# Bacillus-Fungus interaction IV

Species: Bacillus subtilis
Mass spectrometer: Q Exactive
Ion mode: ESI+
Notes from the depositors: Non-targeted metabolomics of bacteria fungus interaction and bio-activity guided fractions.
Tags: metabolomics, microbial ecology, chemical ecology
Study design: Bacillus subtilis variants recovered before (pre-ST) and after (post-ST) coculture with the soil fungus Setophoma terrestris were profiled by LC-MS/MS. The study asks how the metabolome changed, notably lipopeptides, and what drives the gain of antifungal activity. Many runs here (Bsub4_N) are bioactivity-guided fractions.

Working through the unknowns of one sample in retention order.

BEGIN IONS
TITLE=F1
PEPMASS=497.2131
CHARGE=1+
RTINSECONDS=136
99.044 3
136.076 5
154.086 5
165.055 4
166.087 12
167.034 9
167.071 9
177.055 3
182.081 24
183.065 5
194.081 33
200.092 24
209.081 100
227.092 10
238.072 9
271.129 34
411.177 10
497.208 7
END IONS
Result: Candidate ion formulas, none certain: C23H33N2O10+ 0.39. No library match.

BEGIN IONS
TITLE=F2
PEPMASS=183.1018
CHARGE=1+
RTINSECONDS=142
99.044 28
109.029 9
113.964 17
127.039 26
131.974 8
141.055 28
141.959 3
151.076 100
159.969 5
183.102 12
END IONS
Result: C10H15O3+; most likely C10H14O3 as [M+H]+. No structure assigned.
Peaks: 183.102: C10H15O3+ precursor; 151.076: C9H11O2+ (CH4O lost); 141.055: C7H9O3+ (C3H6 lost); 127.039: C6H7O3+ (C4H8 lost); 109.029: C6H5O2+ (C4H10O lost); 99.044: C5H7O2+ (C5H8O lost)
Chance of each structure for C10H14O3 [M+H]+: methyl 2-methyl-5-propan-2-ylfuran-3-carboxylate, COC(=O)c1cc(C(C)C)oc1C (11%); methyl 5,5-dimethyl-3-oxocyclohexene-1-carboxylate, COC(=O)C1=CC(=O)CC(C)(C)C1 (7%); something else (82%)

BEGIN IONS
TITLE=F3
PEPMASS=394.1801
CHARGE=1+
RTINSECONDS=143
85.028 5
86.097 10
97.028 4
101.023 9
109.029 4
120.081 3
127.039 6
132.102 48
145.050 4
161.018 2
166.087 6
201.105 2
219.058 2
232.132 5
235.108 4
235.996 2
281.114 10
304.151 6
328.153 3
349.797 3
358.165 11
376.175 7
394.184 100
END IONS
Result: Small ions: 120.081 C8H10N+, 109.029 C6H5O2+, 101.023 C4H5O3+, 86.097 C5H12N+, 85.028 C4H5O2+. No formula scored well. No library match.

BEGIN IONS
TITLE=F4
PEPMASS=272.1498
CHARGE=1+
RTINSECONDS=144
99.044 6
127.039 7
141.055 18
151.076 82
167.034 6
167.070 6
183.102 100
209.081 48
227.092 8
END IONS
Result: C13H22NO5+; most likely C13H18O5 as [M+NH4]+. No structure assigned.
Peaks: 227.092: C11H15O5+ (C2H7N lost); 209.081: C11H13O4+ (C2H9NO lost); 183.102: C10H15O3+ (C3H7NO2 lost); 167.070: C9H11O3+; 151.076: C9H11O2+; 141.055: C7H9O3+; 127.039: C6H7O3+; 99.044: C5H7O2+

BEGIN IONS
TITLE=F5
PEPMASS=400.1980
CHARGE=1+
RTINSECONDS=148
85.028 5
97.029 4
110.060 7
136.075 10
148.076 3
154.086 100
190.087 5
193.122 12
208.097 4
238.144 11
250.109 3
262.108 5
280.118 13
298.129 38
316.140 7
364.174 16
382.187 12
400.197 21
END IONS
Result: Best ion formula, uncertain: C19H30NO8+.
Peaks: 400.197: C19H30NO8+ precursor; 382.187: C19H28NO7+ (H2O lost); 364.174: C19H26NO6+ (2 H2O lost); 316.140: C14H22NO7+ (C5H8O lost); 298.129: C14H20NO6+; 280.118: C14H18NO5+; 238.144: C13H20NO3+; 193.122: C12H17O2+; 190.087: C11H12NO2+; 154.086: C8H12NO2+; 136.075: C8H10NO+; 110.060: C6H8NO+; 97.029: C5H5O2+; 85.028: C4H5O2+

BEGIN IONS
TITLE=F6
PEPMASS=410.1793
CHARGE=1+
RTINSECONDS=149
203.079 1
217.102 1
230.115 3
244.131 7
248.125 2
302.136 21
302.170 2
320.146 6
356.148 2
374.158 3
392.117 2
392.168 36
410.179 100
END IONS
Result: Precursor loses H2O to 392.168. Candidate ion formulas, none certain: C18H29NNaO8+ 0.82. Top candidate: [M+Na]+ of C18H29NO8. Assuming C18H29NNaO8+: assigned ions: 392.168 C18H27NNaO7+, 320.146 C15H23NNaO5+, 302.136 C15H21NNaO4+, 248.125 C12H19NNaO3+, 244.131 C13H19NNaO2+, 230.115 C12H17NNaO2+. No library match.

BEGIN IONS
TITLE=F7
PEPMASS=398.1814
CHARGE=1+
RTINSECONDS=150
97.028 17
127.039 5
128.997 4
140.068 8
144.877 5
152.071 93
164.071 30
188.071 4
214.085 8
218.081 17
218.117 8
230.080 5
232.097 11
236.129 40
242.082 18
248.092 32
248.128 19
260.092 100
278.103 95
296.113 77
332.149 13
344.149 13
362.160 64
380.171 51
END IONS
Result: C19H28NO8+; most likely C19H27NO8 as [M+H]+. No structure assigned.
Peaks: 380.171: C19H26NO7+ (H2O lost); 362.160: C19H24NO6+ (2 H2O lost); 344.149: C19H22NO5+ (3 H2O lost); 332.149: C18H22NO5+ (CH6O3 lost); 296.113: C14H18NO6+; 278.103: C14H16NO5+; 248.128: C14H18NO3+; 248.092: C13H14NO4+; 236.129: C13H18NO3+; 232.097: C13H14NO3+; 218.117: C13H16NO2+; 218.081: C12H12NO3+; 214.085: C13H12NO2+; 188.071: C11H10NO2+; 164.071: C9H10NO2+; 152.071: C8H10NO2+; 127.039: C6H7O3+; 97.028: C5H5O2+

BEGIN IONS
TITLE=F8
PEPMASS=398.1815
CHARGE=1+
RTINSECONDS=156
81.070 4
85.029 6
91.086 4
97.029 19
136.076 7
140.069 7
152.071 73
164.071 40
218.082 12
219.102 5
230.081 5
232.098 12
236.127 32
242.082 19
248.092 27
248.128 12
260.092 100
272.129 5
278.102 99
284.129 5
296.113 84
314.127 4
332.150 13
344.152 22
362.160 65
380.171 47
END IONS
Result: C19H28NO8+; most likely C19H27NO8 as [M+H]+. No structure assigned.
Peaks: 380.171: C19H26NO7+ (H2O lost); 362.160: C19H24NO6+ (2 H2O lost); 332.150: C18H22NO5+ (CH6O3 lost); 296.113: C14H18NO6+; 284.129: C17H18NO3+; 278.102: C14H16NO5+; 272.129: C16H18NO3+; 248.128: C14H18NO3+; 248.092: C13H14NO4+; 236.127: C13H18NO3+; 232.098: C13H14NO3+; 219.102: C13H15O3+; 218.082: C12H12NO3+; 164.071: C9H10NO2+; 152.071: C8H10NO2+; 136.076: C8H10NO+; 97.029: C5H5O2+; 85.029: C4H5O2+

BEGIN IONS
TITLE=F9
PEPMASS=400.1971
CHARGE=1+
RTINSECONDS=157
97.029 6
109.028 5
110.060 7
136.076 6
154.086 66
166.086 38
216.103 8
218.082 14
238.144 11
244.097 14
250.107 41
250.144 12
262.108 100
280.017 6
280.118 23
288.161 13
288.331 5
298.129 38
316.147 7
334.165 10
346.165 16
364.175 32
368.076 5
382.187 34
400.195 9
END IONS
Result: C19H30NO8+; most likely C19H29NO8 as [M+H]+. No structure assigned.
Peaks: 400.195: C19H30NO8+ precursor; 382.187: C19H28NO7+ (H2O lost); 364.175: C19H26NO6+ (2 H2O lost); 346.165: C19H24NO5+ (3 H2O lost); 334.165: C18H24NO5+ (CH6O3 lost); 298.129: C14H20NO6+; 288.161: C17H22NO3+; 280.118: C14H18NO5+; 250.144: C14H20NO3+; 250.107: C13H16NO4+; 238.144: C13H20NO3+; 218.082: C12H12NO3+; 216.103: C13H14NO2+; 166.086: C9H12NO2+; 154.086: C8H12NO2+; 136.076: C8H10NO+; 110.060: C6H8NO+; 109.028: C6H5O2+; 97.029: C5H5O2+

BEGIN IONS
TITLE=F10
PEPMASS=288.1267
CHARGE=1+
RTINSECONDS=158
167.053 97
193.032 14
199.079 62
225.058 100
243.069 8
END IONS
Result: C13H22NO4S+; most likely C13H18O4S as [M+NH4]+. No structure assigned. Likely class: Thiophenes.
Peaks: 243.069: C11H15O4S+ (C2H7N lost); 225.058: C11H13O3S+ (C2H9NO lost); 199.079: C10H15O2S+ (C3H7NO2 lost); 193.032: C10H9O2S+ (C3H13NO2 lost); 167.053: C9H11OS+

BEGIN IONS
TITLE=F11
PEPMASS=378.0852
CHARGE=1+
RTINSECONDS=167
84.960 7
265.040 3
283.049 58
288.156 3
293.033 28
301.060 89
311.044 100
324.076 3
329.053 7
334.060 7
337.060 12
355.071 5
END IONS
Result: Candidate ion formulas, none certain: C12H21NNaO9S+ 0.14. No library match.

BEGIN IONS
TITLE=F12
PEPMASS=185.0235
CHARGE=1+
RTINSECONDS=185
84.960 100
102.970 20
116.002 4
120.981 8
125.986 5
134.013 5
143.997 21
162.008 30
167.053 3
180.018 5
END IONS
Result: Probably not a sample metabolite as such: calcium adduct ion, CaC5H9N2O3+.

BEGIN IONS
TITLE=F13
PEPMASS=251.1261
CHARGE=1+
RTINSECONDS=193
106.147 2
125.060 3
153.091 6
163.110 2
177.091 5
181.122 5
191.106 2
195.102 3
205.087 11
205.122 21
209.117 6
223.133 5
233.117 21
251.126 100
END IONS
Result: Best ion formula, uncertain: C12H20NaO4+. Another ion of the same compound would help confirm this.

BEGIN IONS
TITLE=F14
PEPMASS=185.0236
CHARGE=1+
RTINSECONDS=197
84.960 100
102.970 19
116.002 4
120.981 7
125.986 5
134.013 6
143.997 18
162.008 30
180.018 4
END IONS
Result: Probably not a sample metabolite as such: calcium adduct ion, CaC5H9N2O3+.

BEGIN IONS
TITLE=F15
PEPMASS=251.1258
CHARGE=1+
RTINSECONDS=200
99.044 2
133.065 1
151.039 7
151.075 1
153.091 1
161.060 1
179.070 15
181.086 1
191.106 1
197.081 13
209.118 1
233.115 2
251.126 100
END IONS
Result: Ion formula C12H20NaO4+; adduct and structure open. Another ion of the same compound would help confirm this.

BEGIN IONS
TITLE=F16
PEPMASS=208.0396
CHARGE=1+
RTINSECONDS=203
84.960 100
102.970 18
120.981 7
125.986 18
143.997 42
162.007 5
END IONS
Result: Probably not a sample metabolite as such: calcium adduct ion, CaC7H10N3O2+.

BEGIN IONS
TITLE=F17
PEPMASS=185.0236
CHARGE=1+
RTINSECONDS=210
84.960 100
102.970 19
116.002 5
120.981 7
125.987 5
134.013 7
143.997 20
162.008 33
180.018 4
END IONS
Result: Probably not a sample metabolite as such: calcium adduct ion, CaC5H9N2O3+.

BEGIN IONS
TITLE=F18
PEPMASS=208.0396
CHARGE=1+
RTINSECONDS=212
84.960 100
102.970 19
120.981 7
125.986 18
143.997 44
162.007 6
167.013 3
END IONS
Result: Probably not a sample metabolite as such: calcium adduct ion, CaC7H10N3O2+.

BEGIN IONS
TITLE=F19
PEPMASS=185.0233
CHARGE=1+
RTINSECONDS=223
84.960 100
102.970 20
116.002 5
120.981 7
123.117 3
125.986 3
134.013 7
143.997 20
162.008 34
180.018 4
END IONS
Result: Probably not a sample metabolite as such: calcium adduct ion, CaC5H9N2O3+.
